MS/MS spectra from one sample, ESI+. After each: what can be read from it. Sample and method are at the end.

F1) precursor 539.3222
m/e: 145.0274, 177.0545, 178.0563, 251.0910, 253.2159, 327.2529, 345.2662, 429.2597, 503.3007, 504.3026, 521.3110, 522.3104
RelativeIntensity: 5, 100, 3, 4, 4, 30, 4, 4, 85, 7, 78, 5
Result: Precursor loses H2O to 521.3110, 2 H2O to 503.3007. Ranked ion formulas (unconfirmed): C30H43N4O5+, score 0.31. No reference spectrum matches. It comes off at 2.2 min.

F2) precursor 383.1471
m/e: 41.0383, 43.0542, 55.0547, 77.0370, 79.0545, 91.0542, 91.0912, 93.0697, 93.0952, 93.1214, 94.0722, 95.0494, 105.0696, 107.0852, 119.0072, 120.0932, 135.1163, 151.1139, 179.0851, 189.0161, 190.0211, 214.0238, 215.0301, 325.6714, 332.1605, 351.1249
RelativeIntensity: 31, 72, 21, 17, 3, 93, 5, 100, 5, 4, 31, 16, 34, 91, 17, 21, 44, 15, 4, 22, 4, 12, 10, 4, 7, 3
annotation: C3H5+, C3H7+, C4H7+, -, -, C7H7+, -, C7H9+, -, -, -, C6H7O+, C8H9+, C8H11+, -, C9H12+•, C10H15+, -, C14H11+, C8H6NaO4+, -, C10H7NaO4+•, C10H8NaO4+, -, -, -
Result: Tentative composition C20H24NaO6+. A better scan would help confirm this. (p = 0.83). It comes off at 2.1 min.

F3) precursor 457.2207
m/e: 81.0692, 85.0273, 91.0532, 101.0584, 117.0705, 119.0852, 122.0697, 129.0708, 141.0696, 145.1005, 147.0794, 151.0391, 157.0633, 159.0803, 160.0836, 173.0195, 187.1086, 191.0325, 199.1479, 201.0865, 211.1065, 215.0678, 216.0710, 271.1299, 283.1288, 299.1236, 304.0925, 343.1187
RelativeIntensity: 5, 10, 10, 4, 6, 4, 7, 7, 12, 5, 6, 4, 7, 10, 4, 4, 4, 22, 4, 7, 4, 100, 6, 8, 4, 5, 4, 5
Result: Low-mass fragments fit 141.0696 C11H9+, 117.0705 C9H9+, 91.0532 C7H7+, 85.0273 C4H5O2+, 81.0692 C6H9+. Formula: undetermined. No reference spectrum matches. It comes off at 2.2 min.

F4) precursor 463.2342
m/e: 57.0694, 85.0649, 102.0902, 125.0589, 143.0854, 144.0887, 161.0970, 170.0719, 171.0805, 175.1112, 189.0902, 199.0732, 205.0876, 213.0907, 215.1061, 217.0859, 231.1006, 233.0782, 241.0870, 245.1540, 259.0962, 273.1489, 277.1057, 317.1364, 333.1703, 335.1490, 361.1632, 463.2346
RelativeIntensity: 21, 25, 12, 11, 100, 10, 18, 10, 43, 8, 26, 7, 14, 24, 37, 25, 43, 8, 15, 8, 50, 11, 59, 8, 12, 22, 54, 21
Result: Low-mass fragments fit 143.0854 C11H11+, 85.0649 C5H9O+, 57.0694 C4H9+. Ranked ion formulas (unconfirmed): C26H31N4O4+, score 0.33. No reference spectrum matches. It comes off at 2.1 min.

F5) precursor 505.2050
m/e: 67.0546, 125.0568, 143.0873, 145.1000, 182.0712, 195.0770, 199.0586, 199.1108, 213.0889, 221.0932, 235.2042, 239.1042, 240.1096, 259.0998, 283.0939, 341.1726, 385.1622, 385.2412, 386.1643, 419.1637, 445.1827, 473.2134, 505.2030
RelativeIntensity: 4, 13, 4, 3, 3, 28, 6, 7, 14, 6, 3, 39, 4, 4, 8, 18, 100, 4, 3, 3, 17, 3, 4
annotation: -, C5H10NaO2+, -, -, -, C12H12NaO+, C9H11O5+, C14H15O+, C12H14NaO2+, C14H14NaO+, -, C14H16NaO2+, -, -, C15H16NaO4+, -, -, -, -, -, C22H30NaO8+, -, C24H34NaO10+ precursor
Result: Tentative composition C24H34NaO10+. (p = 0.61). It comes off at 2.1 min.

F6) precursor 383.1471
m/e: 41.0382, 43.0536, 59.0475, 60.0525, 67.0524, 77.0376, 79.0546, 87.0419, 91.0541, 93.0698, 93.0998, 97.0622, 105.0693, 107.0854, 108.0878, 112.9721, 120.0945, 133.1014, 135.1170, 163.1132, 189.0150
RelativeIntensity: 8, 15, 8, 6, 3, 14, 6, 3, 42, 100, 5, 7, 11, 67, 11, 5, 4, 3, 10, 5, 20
annotation: C3H5+, C3H7+, -, -, -, C6H5+, C6H7+, -, C7H7+, C7H9+, -, C4H10NaO+, C8H9+, C8H11+, -, -, -, -, C10H15+, -, C8H6NaO4+
Result: Ion C20H24NaO6+, likely [M+Na]+ of C20H24O6; structure open. A better scan would help confirm this. (p = 0.75). It comes off at 2.1 min.

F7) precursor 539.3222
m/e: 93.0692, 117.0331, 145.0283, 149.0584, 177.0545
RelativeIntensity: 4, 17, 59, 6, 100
annotation: -, C8H5O+, C9H5O2+, C9H9O2+, C10H9O3+
Result: Tentative composition C29H47O9+. (p = 0.51). It comes off at 2.2 min.

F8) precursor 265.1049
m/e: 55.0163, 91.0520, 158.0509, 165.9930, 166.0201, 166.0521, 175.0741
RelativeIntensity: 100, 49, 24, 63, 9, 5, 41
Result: Tentative composition C12H18NaO5+. A better scan would help confirm this. It comes off at 2.1 min.

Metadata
Organism: Thapsia garganica
Preparation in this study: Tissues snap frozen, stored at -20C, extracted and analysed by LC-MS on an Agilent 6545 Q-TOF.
Title: Thapsia Chemical Defense
Repository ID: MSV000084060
